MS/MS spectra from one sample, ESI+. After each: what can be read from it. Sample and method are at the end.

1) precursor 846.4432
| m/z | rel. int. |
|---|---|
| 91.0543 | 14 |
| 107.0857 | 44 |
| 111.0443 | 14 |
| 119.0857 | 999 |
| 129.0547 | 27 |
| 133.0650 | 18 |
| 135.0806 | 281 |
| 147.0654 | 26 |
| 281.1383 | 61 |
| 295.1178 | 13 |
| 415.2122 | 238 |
Ion formula probably C48H64NO12+. This ion alone may not settle the call. (p = 0.64). Retention 269 s.
Annotated peaks: 107.0857 C8H11+; 119.0857 C9H11+; 135.0806 C9H11O+; 281.1383 C15H21O5+; 415.2122 C24H31O6+

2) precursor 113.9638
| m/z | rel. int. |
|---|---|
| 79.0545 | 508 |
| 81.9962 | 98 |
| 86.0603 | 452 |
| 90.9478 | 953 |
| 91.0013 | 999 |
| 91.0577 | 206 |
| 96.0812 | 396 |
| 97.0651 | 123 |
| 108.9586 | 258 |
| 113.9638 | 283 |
No confident formula. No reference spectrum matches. Retention 275 s.

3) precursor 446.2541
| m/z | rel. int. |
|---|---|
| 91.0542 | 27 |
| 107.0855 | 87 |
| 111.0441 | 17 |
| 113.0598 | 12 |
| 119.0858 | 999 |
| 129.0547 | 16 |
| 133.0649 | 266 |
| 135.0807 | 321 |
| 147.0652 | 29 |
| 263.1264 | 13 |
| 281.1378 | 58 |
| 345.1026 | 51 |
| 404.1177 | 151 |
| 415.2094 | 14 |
Ion C25H36NO6+, likely [M+NH4]+ of C25H32O6; structure open. (p = 0.89). Retention 277 s.
Annotated peaks: 107.0855 C8H11+; 119.0858 C9H11+; 133.0649 C9H9O+; 135.0807 C9H11O+; 281.1378 C15H21O5+ loss of C10H15NO
Chance of each structure for C25H32O6 [M+NH4]+: Cc1ccc(C2OC(C(O)CO)C3OC(c4ccc(C)c(C)c4)OC(C)C3O2)cc1C: 13%; Cc1ccc(C2OC3COC(c4ccc(C(C)C)cc4)OC3C(C(O)CO)O2)cc1C: 9%; Cc1ccc(C2OCC3OC(c4ccc(C(C)C)cc4)OC(C(O)CO)C3O2)cc1C: 5%; other: 73%

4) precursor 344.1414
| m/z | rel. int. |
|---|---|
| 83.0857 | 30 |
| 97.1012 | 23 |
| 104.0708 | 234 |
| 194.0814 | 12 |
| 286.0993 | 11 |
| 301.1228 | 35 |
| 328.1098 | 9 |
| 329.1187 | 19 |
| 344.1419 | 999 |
Formula candidates: C19H23NO3P+ 0.68; C20H23ClNO2+ 0.30. Under C19H23NO3P+: peaks explained: 97.1012 C7H13+, 83.0857 C6H11+. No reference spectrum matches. Retention 279 s.

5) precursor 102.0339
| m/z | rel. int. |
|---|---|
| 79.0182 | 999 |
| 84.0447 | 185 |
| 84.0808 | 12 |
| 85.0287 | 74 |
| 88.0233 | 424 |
No confident formula. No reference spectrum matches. Retention 279 s.

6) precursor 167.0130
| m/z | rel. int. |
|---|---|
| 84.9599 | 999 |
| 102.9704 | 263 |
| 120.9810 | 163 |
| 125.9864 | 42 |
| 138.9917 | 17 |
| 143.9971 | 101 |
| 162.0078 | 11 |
Reads as inorganic or metal-containing ion. (p = 0.80). Retention 280 s.

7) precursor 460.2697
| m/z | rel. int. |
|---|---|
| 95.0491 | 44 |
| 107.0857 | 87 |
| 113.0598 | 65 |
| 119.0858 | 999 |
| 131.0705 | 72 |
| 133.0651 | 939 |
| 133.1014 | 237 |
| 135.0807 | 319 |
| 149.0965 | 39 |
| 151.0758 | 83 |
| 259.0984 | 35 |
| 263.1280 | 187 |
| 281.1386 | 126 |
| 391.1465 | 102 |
Ion C26H38NO6+, likely [M+NH4]+ of C26H34O6; structure open. (p = 0.80). Retention 282 s.
Annotated peaks: 95.0491 C6H7O+; 107.0857 C8H11+; 113.0598 C6H9O2+; 119.0858 C9H11+; 131.0705 C6H11O3+; 133.0651 C9H9O+; 133.1014 C10H13+; 135.0807 C9H11O+; 151.0758 C9H11O2+; 263.1280 C15H19O4+ loss of C11H19NO2; 281.1386 C15H21O5+ loss of C11H17NO

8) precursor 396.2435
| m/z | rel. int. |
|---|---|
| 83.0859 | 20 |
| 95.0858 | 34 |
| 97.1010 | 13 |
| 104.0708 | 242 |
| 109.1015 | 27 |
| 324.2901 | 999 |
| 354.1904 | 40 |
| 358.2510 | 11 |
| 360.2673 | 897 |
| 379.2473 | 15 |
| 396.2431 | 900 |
Precursor loses HCl to 360.2673. By mass alone: 104.0708 C4H10NO2+. No confident formula. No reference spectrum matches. Retention 284 s.

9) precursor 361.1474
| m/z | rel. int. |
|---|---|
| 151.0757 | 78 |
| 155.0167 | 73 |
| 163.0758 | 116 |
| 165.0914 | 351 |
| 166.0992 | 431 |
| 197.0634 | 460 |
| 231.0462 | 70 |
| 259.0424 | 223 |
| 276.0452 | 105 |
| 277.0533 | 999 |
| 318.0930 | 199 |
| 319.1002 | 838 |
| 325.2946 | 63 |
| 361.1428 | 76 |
Precursor loses C3H6 to 319.1002. Formula candidates: C20H25O4S+ 0.78. If right, neutral C20H24O4S, [M+H]+. Under C20H25O4S+: fragments: 319.1002 C17H19O4S+, 277.0533 C14H13O4S+, 259.0424 C14H11O3S+, 197.0634 C10H13O2S+, 165.0914 C10H13O2+, 163.0758 C10H11O2+, 155.0167 C7H7O2S+, 151.0757 C9H11O2+. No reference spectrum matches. Retention 289 s.

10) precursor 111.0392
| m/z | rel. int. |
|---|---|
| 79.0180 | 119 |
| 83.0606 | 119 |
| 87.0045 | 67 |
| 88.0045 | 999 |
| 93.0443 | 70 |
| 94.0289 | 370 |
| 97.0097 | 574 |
No confident formula. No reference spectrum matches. Retention 289 s.

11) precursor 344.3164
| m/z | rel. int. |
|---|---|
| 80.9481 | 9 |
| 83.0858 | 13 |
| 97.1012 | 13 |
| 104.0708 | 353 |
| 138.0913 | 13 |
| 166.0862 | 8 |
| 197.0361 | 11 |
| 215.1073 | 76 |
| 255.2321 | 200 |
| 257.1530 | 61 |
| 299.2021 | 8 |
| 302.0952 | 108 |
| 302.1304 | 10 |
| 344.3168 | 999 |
Ion formula probably C20H42NO3+. Likely class: Carboxylic acids and derivatives. (p = 0.78). Retention 293 s.
Annotated peaks: 104.0708 C4H10NO2+; 255.2321 C16H31O2+ loss of C4H11NO; 344.3168 C20H42NO3+ (precursor)
Chance of each structure: carboxymethyl-(1-hydroxyhexadecyl)-dimethylazanium, CCCCCCCCCCCCCCCC(O)[N+](C)(C)CC(=O)O as [M]+: 6%; 2-[2-hydroxyhexadecyl(dimethyl)azaniumyl]acetate, CCCCCCCCCCCCCCC(O)C[N+](C)(C)CC(=O)[O-] as [M+H]+: 6%; other: 88%

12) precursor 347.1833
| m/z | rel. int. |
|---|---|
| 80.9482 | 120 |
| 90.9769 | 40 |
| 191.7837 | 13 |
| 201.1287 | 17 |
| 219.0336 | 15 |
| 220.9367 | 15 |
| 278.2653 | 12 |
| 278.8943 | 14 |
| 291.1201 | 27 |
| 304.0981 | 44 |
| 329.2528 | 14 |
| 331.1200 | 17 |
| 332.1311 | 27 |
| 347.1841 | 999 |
Ion formula probably C18H28NaO5+. A better scan would help confirm this. Retention 294 s.

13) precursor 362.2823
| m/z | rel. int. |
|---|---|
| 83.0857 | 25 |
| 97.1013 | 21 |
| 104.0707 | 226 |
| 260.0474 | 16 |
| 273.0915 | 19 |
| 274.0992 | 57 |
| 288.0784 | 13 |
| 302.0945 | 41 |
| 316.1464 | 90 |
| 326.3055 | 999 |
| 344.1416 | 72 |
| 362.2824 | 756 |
Ion formula probably C20H41ClNO2+. (p = 0.62). Retention 295 s.
Annotated peaks: 104.0707 C4H10NO2+; 326.3055 C20H40NO2+ loss of HCl; 362.2824 C20H41ClNO2+ (precursor)
Chance of each structure for C20H40ClNO2 [M+H]+: CCCCCCCCCCCCCCC(Cl)C[N+](C)(C)CC(=O)[O-] (in silico): 15%; other: 85%

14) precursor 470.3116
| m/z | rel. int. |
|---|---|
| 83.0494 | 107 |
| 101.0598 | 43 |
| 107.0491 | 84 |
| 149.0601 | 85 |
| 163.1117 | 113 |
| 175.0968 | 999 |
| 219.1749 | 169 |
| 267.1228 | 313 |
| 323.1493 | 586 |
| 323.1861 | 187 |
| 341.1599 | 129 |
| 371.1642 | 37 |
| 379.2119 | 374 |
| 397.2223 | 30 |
Ion C25H44NO7+, likely [M+NH4]+ of C25H40O7; structure open. (p = 0.84). Retention 298 s.
Annotated peaks: 83.0494 C5H7O+; 101.0598 C5H9O2+; 107.0491 C7H7O+; 149.0601 C9H9O2+; 163.1117 C11H15O+; 175.0968 C8H15O4+; 219.1749 C15H23O+; 267.1228 C14H19O5+; 323.1861 C18H27O5+ loss of C7H17NO2; 341.1599 C17H25O7+ loss of C8H19N
Chance of each structure for C25H40O7 [M+NH4]+: CCC(=O)OCC(CO)(CO)COC(=O)CCc1cc(C(C)(C)C)c(O)c(C(C)(C)C)c1 (in silico): 20%; other: 80%

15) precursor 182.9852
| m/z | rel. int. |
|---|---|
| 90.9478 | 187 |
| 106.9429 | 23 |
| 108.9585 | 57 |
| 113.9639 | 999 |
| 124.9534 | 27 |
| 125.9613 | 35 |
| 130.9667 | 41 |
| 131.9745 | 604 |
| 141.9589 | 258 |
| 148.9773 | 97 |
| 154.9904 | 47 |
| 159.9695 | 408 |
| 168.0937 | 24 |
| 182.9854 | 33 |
Probably not a sample metabolite as such: iron adduct ion, FeC5H7N2O2+. (p = 0.91). Retention 299 s.

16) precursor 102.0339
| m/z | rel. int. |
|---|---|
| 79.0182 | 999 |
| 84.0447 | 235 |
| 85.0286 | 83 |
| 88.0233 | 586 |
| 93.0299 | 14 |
No confident formula. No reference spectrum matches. Retention 300 s.

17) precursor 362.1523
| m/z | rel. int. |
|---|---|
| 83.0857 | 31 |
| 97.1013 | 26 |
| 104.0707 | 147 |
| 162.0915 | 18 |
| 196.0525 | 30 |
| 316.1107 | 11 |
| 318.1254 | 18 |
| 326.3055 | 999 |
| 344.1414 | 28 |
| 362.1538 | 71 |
Composition C20H25ClNO3+; not identified further. A better scan would help confirm this. Some main peaks are unassigned, so the spectrum may be mixed. Retention 303 s.

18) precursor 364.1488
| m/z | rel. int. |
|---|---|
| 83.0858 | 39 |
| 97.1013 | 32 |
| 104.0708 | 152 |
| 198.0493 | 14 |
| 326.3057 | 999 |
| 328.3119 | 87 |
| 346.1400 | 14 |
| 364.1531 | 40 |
Ion formula probably C20H25ClNO3+. What was isolated is the M+2 isotope of that ion. Retention 304 s.

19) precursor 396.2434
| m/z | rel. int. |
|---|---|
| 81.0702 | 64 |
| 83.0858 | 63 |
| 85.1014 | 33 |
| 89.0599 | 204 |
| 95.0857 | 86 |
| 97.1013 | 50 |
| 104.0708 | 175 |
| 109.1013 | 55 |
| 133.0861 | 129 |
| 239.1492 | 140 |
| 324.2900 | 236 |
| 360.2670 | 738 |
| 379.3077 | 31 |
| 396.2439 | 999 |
Precursor loses HCl to 360.2670. By mass alone: 133.0861 C6H13O3+, 109.1013 C8H13+, 104.0708 C4H10NO2+, 97.1013 C7H13+, 95.0857 C7H11+, 89.0599 C4H9O2+, 83.0858 C6H11+, 81.0702 C6H9+. Possible markers: 133.0861 (polyethylene glycol unit), 89.0599 (polyethylene glycol unit). No confident formula. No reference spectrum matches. Retention 305 s.

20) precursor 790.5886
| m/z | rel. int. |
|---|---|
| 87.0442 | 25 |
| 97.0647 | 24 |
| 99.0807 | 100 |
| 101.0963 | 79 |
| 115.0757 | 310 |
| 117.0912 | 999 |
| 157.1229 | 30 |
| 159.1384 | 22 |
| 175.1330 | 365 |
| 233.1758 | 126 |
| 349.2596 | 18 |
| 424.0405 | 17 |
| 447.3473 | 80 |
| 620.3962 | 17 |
[M+NH4]+ of C39H80O14, probably CC(O)COC(C)COC(C)COC(C)COC(C)COC(C)COC(C)COC(C)COC(C)COC(C)COC(C)COC(C)COC(C)CO. Likely class: Organooxygen compounds. (p = 0.76). Retention 305 s.
Annotated peaks: 99.0807 C6H11O+; 101.0963 C6H13O+; 115.0757 C6H11O2+; 117.0912 C6H13O2+; 175.1330 C9H19O3+; 233.1758 C12H25O4+
Chance of each structure for C39H80O14 [M+NH4]+: CC(O)COC(C)COC(C)COC(C)COC(C)COC(C)COC(C)COC(C)COC(C)COC(C)COC(C)COC(C)COC(C)CO: 76%; other: 24%

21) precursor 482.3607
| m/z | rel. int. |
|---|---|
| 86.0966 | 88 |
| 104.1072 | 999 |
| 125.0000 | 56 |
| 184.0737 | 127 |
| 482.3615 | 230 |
Probably LPC O-16:0, C24H52NO6P, as [M+H]+. (p = 0.84). Retention 309 s.
Annotated peaks: 86.0966 C5H12N+; 104.1072 C5H14NO+; 125.0000 C2H6O4P+; 184.0737 C5H15NO4P+; 482.3615 C24H53NO6P+ (precursor)

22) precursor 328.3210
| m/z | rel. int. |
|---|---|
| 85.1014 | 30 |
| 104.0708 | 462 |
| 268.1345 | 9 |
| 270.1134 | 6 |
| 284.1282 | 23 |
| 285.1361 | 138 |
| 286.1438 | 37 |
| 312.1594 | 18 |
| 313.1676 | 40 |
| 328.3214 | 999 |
Ion C20H42NO2+, likely [M+H]+ of C20H41NO2; structure open. (p = 0.70). Retention 310 s.
Annotated peaks: 85.1014 C6H13+; 104.0708 C4H10NO2+; 328.3214 C20H42NO2+ (precursor)
Chance of each structure for C20H41NO2 [M+H]+: carboxymethyl-hexadecyl-dimethylazanium, CCCCCCCCCCCCCCCC[N+](C)(C)CC(=O)[O-]: 15%; other: 85%

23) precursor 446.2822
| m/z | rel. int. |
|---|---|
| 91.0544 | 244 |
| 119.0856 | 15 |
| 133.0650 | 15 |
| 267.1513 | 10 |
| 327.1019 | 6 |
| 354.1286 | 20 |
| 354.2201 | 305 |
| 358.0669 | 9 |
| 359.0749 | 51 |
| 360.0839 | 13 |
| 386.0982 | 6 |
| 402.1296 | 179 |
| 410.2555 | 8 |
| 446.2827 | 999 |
[M]+ of C27H41ClNO2; best candidate, uncertain: Strepthonium A, CC(C)(C)CC(C)(C)c1ccc(OCCOCC[N+](C)(C)Cc2ccccc2)c(Cl)c1. Likely class: Benzene and substituted derivatives. (p = 0.53). Retention 310 s.
Annotated peaks: 91.0544 C7H7+; 119.0856 C9H11+; 133.0650 C9H9O+; 354.2201 C20H33ClNO2+ loss of C7H8; 446.2827 C27H41ClNO2+ (precursor)
Chance of each structure for C27H41ClNO2 [M]+: Strepthonium A, CC(C)(C)CC(C)(C)c1ccc(OCCOCC[N+](C)(C)Cc2ccccc2)c(Cl)c1: 53%; other: 47%

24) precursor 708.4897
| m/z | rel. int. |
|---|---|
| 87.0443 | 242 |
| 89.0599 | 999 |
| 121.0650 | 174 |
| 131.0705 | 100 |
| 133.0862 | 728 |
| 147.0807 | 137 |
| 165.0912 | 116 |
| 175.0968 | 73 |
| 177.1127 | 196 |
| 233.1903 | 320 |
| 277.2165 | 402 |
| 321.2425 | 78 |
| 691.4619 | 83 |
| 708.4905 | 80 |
[M+NH4]+ of C36H66O12; best candidate, uncertain: Octoxynol-11, CC(C)(C)CC(C)(C)c1ccc(OCCOCCOCCOCCOCCOCCOCCOCCOCCOCCOCCO)cc1. (p = 0.58). Retention 312 s.
Annotated peaks: 87.0443 C4H7O2+; 89.0599 C4H9O2+; 121.0650 C8H9O+; 131.0705 C6H11O3+; 133.0862 C6H13O3+; 147.0807 C10H11O+; 165.0912 C10H13O2+; 175.0968 C8H15O4+; 177.1127 C8H17O4+; 233.1903 C16H25O+; 277.2165 C18H29O2+; 321.2425 C20H33O3+; 691.4619 C36H67O12+ loss of NH3; 708.4905 C36H70NO12+ (precursor)
Chance of each structure for C36H66O12 [M+NH4]+: Octoxynol-11, CC(C)(C)CC(C)(C)c1ccc(OCCOCCOCCOCCOCCOCCOCCOCCOCCOCCOCCO)cc1: 58%; CCCCCCCCc1ccc(OCCOCCOCCOCCOCCOCCOCCOCCOCCOCCOCCO)cc1: 8%; other: 34%

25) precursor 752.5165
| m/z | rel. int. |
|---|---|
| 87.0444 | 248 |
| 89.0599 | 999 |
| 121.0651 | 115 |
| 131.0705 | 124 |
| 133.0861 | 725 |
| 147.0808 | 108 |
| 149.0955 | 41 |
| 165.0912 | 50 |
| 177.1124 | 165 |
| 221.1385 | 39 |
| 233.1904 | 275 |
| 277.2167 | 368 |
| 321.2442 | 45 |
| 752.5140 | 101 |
[M+NH4]+ of C38H70O13; best candidate, uncertain: CC(C)(C)CC(C)(C)c1ccc(OCCOCCOCCOCCOCCOCCOCCOCCOCCOCCOCCOCCO)cc1. (p = 0.59). Retention 312 s.
Annotated peaks: 87.0444 C4H7O2+; 89.0599 C4H9O2+; 121.0651 C8H9O+; 131.0705 C6H11O3+; 133.0861 C6H13O3+; 147.0808 C10H11O+; 149.0955 C10H13O+; 165.0912 C10H13O2+; 177.1124 C8H17O4+; 233.1904 C16H25O+; 277.2167 C18H29O2+; 321.2442 C20H33O3+; 752.5140 C38H74NO13+ (precursor)
Chance of each structure for C38H70O13 [M+NH4]+: CC(C)(C)CC(C)(C)c1ccc(OCCOCCOCCOCCOCCOCCOCCOCCOCCOCCOCCOCCO)cc1: 59%; CCCCCCCCc1ccc(OCCOCCOCCOCCOCCOCCOCCOCCOCCOCCOCCOCCO)cc1: 8%; other: 33%

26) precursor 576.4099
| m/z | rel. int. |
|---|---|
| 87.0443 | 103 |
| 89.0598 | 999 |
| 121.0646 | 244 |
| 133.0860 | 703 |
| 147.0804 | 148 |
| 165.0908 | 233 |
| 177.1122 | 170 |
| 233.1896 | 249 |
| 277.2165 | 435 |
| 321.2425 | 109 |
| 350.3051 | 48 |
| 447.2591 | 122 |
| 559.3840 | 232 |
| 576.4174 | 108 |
[M+NH4]+ of C30H54O9; best candidate, uncertain: Anapoe-X-114, CC(C)(C)CC(C)(C)c1ccc(OCCOCCOCCOCCOCCOCCOCCOCCO)cc1. (p = 0.52). Retention 315 s.
Annotated peaks: 87.0443 C4H7O2+; 89.0598 C4H9O2+; 121.0646 C8H9O+; 133.0860 C6H13O3+; 147.0804 C10H11O+; 165.0908 C10H13O2+; 177.1122 C8H17O4+; 233.1896 C16H25O+; 277.2165 C18H29O2+; 350.3051 C22H40NO2+; 447.2591 C22H39O9+ loss of C8H19N; 559.3840 C30H55O9+ loss of NH3; 576.4174 C30H58NO9+ (precursor)
Chance of each structure for C30H54O9 [M+NH4]+: Anapoe-X-114, CC(C)(C)CC(C)(C)c1ccc(OCCOCCOCCOCCOCCOCCOCCOCCO)cc1: 52%; CCCCCCCCc1ccc(OCCOCCOCCOCCOCCOCCOCCOCCO)cc1: 11%; other: 37%

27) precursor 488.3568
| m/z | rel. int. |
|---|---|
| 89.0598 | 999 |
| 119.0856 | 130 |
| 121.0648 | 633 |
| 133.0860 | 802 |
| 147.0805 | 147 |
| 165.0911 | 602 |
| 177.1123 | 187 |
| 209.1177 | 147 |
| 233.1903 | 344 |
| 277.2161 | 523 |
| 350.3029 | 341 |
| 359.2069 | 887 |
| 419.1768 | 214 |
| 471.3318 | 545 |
[M+NH4]+ of C26H46O7, probably CC(C)(C)CC(C)(C)c1ccc(OCCOCCOCCOCCOCCOCCO)cc1. Likely class: Benzene and substituted derivatives. (p = 0.77). Retention 316 s.
Annotated peaks: 119.0856 C9H11+; 121.0648 C8H9O+; 147.0805 C10H11O+; 165.0911 C10H13O2+; 209.1177 C12H17O3+; 233.1903 C16H25O+; 359.2069 C18H31O7+ loss of C8H19N; 471.3318 C26H47O7+ loss of NH3
Chance of each structure for C26H46O7 [M+NH4]+: CC(C)(C)CC(C)(C)c1ccc(OCCOCCOCCOCCOCCOCCO)cc1: 77%; other: 23%

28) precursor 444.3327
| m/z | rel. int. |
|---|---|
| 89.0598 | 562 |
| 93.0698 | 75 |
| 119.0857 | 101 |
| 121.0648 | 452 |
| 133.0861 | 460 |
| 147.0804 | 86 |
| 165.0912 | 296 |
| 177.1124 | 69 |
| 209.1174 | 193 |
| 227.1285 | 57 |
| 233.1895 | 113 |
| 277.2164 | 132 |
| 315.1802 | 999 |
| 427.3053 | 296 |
[M+NH4]+ of C24H42O6, probably CC(C)(C)CC(C)(C)c1ccc(OCCOCCOCCOCCOCCO)cc1. Likely class: Benzene and substituted derivatives. (p = 0.76). Retention 316 s.
Annotated peaks: 93.0698 C7H9+; 119.0857 C9H11+; 121.0648 C8H9O+; 147.0804 C10H11O+; 165.0912 C10H13O2+; 209.1174 C12H17O3+; 227.1285 C12H19O4+; 233.1895 C16H25O+; 315.1802 C16H27O6+ loss of C8H19N; 427.3053 C24H43O6+ loss of NH3
Chance of each structure for C24H42O6 [M+NH4]+: CC(C)(C)CC(C)(C)c1ccc(OCCOCCOCCOCCOCCO)cc1: 76%; other: 24%

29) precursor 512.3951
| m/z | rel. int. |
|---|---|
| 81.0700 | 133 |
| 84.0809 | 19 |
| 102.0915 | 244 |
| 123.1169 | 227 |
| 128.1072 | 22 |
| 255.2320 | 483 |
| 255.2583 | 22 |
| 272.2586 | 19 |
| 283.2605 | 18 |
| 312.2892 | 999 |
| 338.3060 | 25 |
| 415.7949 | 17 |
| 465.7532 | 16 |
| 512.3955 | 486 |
Ion C29H54NO6+, likely [M+H]+ of C29H53NO6; structure open. (p = 0.77). Retention 318 s.
Annotated peaks: 81.0700 C6H9+; 102.0915 C5H12NO+; 123.1169 C9H15+; 255.2320 C16H31O2+; 312.2892 C19H38NO2+; 512.3955 C29H54NO6+ (precursor)
Chance of each structure for C29H53NO6 [M+H]+: CCCCCCCCCCCCCC(=O)OCCN1C(C)(C)CC(OC(=O)CCC(=O)O)CC1(C)C (in silico): 17%; other: 83%

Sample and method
Sample origin: Homo sapiens
MS platform: Q Exactive
Study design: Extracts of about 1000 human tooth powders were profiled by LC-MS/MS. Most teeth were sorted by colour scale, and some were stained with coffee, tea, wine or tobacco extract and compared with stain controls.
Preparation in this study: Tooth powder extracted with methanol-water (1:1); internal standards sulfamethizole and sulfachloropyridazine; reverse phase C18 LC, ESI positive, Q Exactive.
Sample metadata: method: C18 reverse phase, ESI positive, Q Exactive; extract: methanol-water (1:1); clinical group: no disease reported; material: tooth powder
Data set: phase2 1000 teeth
